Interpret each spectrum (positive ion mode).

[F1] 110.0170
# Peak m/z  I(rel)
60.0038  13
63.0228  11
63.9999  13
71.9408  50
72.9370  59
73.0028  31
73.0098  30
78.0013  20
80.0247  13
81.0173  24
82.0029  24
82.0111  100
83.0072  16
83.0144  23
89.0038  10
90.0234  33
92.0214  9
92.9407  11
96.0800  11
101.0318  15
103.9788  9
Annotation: Reads as inorganic or metal-containing ion. This scan alone may not settle the call. It comes off at 0.4 min.

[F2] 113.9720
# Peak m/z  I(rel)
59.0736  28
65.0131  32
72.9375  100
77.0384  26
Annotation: Reads as inorganic or metal-containing ion. This scan alone may not settle the call. It comes off at 0.4 min.

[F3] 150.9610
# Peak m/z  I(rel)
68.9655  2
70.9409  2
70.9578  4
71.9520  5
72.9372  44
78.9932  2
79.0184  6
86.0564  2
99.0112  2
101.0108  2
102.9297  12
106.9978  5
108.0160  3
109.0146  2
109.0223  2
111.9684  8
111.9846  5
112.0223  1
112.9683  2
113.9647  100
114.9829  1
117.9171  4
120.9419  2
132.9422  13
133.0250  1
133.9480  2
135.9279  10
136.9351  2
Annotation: Reads as inorganic or metal-containing ion. It comes off at 0.7 min.

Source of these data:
Sample origin: Camellia sinensis
This injection: material: green tea
Study: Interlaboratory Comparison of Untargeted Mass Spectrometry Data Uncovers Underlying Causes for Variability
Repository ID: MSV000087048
